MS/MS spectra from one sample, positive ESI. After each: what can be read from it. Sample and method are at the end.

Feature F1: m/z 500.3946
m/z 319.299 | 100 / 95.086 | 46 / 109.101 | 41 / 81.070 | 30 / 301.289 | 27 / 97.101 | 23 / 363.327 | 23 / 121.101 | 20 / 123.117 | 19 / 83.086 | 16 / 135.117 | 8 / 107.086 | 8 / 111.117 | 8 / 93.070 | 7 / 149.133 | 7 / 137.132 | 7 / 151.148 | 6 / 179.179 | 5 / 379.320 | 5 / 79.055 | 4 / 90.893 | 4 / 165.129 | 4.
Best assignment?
C28H54NO6+; most likely C28H50O6 as [M+NH4]+. No structure assigned. Estimated probability 0.72. RT 6.0 min.

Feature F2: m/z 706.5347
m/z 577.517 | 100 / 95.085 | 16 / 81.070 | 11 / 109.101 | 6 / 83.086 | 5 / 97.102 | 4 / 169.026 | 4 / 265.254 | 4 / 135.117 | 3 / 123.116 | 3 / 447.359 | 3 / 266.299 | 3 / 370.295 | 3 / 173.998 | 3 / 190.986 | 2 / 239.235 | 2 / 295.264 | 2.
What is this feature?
C38H77NO8P+; most likely C38H73O8P as [M+NH4]+. No structure assigned. Estimated probability 0.75. RT 6.0 min.
Possible structures for C38H73O8P [M+NH4]+ (probability): CCCCCCCCC=CCCCCCCCC(=O)OC(COC(=O)CCCCCCCCCCCCCCC)COP(=O)(O)OC (30%); CCCCCCCCCC=CCCCCCCCC(=O)OC(COC(=O)CCCCCCCCCCCCCC)COP(=O)(O)OC (4%); CCCCCCCC=CCCCCCCCC(=O)OC(COC(=O)CCCCCCCCCCCCCCCC)COP(=O)(O)OC (3%); CCCCCCCCC=CCCCCCCCCCC(=O)OC(COC(=O)CCCCCCCCCCCCC)COP(=O)(O)OC (3%); CCCCCCCCC=CCCCCCCCC(=O)OCC(COP(=O)(O)OC)OC(=O)CCCCCCCCCCCCCCC (in silico) (3%); not listed (57%)

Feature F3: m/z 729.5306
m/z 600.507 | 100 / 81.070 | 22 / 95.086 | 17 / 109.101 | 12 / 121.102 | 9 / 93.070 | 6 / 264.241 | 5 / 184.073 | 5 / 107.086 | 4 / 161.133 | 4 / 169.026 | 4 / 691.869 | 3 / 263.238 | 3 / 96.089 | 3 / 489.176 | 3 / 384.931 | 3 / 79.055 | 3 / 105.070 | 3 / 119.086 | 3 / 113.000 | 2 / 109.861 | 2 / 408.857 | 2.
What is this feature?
By mass alone: 121.102 C9H13+, 109.101 C8H13+, 95.086 C7H11+, 93.070 C7H9+, 81.070 C6H9+. RT 7.4 min.

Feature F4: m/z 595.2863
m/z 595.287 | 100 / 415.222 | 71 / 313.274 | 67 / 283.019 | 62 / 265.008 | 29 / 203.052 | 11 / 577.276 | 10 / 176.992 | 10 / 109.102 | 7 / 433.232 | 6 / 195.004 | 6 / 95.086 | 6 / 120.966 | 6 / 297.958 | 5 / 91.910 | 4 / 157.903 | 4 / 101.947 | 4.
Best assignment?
Neutral losses: H2O to 577.276, C6H12O6 to 415.222. Likely the lipid LPI 16:0 (C25H49O12P, [M+Na]+). Estimated probability 0.83. RT 4.9 min.

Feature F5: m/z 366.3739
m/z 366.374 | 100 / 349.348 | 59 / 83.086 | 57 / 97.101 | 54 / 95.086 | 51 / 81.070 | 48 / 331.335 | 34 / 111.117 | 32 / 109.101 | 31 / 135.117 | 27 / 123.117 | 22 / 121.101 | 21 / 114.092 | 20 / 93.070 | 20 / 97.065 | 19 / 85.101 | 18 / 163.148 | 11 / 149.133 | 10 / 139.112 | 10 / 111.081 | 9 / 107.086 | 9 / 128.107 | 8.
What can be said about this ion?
Neutral losses: NH3 to 349.348, H2O + NH3 to 331.335. C24H48NO+; most likely C24H47NO as [M+H]+. No structure assigned. Estimated probability 0.92. RT 6.6 min.

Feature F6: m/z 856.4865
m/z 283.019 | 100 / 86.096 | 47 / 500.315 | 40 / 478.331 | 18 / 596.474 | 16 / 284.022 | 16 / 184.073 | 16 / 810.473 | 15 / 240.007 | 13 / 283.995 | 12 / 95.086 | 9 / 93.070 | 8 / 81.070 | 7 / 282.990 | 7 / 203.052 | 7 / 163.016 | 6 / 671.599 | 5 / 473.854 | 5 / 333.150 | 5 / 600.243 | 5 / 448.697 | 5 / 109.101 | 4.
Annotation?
By mass alone: 95.086 C7H11+, 93.070 C7H9+, 86.096 C5H12N+, 81.070 C6H9+. RT 5.2 min.

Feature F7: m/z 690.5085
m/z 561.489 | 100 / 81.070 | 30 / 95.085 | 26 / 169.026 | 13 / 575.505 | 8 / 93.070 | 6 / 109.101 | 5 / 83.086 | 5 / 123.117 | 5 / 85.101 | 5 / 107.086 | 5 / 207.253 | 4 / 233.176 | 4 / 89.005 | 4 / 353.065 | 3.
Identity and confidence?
C37H73NO8P+; most likely C37H69O8P as [M+NH4]+. No structure assigned. Likely class: Glycerophospholipids. Estimated probability 0.90. RT 6.9 min.
Possible structures for C37H69O8P [M+NH4]+ (probability): CCCCCC=CCC=CCCCCCCCC(=O)OC(COC(=O)CCCCCCCCCCCCCC)COP(=O)(O)OC (30%); CCCCCC=CCC=CCCCCCCCCCC(=O)OC(COC(=O)CCCCCCCCCCCC)COP(=O)(O)OC (5%); CCCC=CCC=CCCCCCCCC(=O)OC(COC(=O)CCCCCCCCCCCCCCCC)COP(=O)(O)OC (4%); CCCCCC=CCC=CCCCCCCCC(=O)OCC(COP(=O)(O)OC)OC(=O)CCCCCCCCCCCCCC (in silico) (3%); not listed (58%)

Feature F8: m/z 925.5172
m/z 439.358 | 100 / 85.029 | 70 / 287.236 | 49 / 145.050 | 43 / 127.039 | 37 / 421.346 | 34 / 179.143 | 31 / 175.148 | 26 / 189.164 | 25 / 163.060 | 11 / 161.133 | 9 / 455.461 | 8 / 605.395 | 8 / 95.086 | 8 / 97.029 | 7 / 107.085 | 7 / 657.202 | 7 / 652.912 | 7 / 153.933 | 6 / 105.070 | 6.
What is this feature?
Ion formula probably C48H77O17+. Estimated probability 0.87. RT 4.1 min.

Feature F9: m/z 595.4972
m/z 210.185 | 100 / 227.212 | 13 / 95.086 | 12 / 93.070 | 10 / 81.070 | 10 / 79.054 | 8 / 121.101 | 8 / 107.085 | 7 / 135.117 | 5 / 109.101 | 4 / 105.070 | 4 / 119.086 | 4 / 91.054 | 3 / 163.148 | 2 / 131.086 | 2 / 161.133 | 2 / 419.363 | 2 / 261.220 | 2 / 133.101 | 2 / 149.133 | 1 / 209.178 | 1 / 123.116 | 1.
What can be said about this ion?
By mass alone: 121.101 C9H13+, 95.086 C7H11+, 93.070 C7H9+, 81.070 C6H9+, 79.054 C6H7+. RT 5.9 min.

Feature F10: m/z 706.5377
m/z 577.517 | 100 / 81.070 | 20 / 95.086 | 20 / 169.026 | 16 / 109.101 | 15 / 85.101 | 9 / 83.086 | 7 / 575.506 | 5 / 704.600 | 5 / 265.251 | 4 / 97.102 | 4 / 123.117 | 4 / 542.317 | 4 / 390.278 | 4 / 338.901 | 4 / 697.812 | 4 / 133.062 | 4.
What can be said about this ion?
C38H77NO8P+; most likely C38H73O8P as [M+NH4]+. No structure assigned. Estimated probability 0.75. RT 6.9 min.
Possible structures for C38H73O8P [M+NH4]+ (probability): CCCCCCCCC=CCCCCCCCC(=O)OC(COC(=O)CCCCCCCCCCCCCCC)COP(=O)(O)OC (30%); CCCCCCCCCC=CCCCCCCCC(=O)OC(COC(=O)CCCCCCCCCCCCCC)COP(=O)(O)OC (4%); CCCCCCCC=CCCCCCCCC(=O)OC(COC(=O)CCCCCCCCCCCCCCCC)COP(=O)(O)OC (3%); CCCCCCCCC=CCCCCCCCCCC(=O)OC(COC(=O)CCCCCCCCCCCCC)COP(=O)(O)OC (3%); CCCCCCCCC=CCCCCCCCC(=O)OCC(COP(=O)(O)OC)OC(=O)CCCCCCCCCCCCCCC (in silico) (3%); not listed (57%)

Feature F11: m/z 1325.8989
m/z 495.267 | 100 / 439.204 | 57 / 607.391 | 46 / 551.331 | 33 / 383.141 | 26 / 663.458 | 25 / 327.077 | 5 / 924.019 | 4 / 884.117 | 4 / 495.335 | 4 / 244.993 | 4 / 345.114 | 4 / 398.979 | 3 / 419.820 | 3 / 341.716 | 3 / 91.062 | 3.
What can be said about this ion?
Tentatively Tris(2,4-di-tert-butylphenyl)phosphate, CC(C)(C)c1ccc(OP(=O)(Oc2ccc(C(C)(C)C)cc2C(C)(C)C)Oc2ccc(C(C)(C)C)cc2C(C)(C)C)c(C(C)(C)C)c1 (C42H63O4P, [2M+H]+). Another ion of the same compound would help confirm this. Estimated probability 0.63. RT 7.6 min.

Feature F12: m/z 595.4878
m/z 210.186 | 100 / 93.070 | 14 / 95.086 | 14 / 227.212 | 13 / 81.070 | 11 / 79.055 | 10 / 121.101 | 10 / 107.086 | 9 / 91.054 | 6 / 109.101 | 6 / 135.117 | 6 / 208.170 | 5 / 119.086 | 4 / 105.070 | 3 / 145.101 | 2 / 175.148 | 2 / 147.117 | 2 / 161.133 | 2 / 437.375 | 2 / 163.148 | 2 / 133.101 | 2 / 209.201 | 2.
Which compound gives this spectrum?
By mass alone: 121.101 C9H13+, 95.086 C7H11+, 93.070 C7H9+, 81.070 C6H9+, 79.055 C6H7+. Tentative formulas, best first: C35H67N2O3S+ (100% of fragment height). Top candidate: [M+H]+ of C35H66N2O3S. RT 5.9 min.

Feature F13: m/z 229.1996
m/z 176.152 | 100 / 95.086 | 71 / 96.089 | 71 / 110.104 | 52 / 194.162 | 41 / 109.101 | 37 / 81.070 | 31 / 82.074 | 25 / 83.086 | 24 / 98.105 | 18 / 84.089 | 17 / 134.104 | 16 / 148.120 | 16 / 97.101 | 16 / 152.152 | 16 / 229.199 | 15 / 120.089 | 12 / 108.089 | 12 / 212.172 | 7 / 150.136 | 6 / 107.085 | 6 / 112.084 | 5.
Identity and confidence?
Neutral losses: H2O + NH3 to 194.162. Composition C13H26NO2+; not identified further. The selected precursor is its M+1 isotope peak. RT 5.7 min.

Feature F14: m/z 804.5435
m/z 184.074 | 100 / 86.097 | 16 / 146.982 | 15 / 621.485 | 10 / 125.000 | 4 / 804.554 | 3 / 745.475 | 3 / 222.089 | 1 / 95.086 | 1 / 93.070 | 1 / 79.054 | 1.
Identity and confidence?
Ion formula probably C44H78NNaO8P+. The selected precursor is its M+2 isotope peak. Estimated probability 0.66. RT 5.4 min.

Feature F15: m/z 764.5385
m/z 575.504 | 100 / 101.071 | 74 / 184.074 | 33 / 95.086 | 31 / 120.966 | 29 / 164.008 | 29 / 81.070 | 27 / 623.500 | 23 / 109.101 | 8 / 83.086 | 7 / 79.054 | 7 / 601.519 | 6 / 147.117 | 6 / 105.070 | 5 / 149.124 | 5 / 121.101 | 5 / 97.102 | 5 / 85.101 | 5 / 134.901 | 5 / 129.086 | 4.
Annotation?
By mass alone: 109.101 C8H13+, 101.071 C4H9N2O+, 95.086 C7H11+, 83.086 C6H11+, 81.070 C6H9+. RT 7.7 min.

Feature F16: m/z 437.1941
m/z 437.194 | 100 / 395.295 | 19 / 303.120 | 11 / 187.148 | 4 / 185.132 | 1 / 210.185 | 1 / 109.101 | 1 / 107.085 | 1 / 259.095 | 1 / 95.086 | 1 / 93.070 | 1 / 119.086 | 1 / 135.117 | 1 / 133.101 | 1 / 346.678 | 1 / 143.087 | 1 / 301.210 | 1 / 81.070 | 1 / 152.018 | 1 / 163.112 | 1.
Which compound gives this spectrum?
Ion formula probably C24H30NaO6+. RT 5.0 min.

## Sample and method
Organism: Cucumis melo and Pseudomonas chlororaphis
Instrument: Q Exactive
Study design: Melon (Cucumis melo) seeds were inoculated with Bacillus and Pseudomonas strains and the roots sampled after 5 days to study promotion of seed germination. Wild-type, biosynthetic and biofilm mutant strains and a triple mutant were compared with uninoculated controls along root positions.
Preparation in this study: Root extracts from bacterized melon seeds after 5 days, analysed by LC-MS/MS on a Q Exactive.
Setting: root position: mitad
Material: seed root
Time: 5 days
Strain: 3610
Dataset: Bacterized roots 3
MassIVE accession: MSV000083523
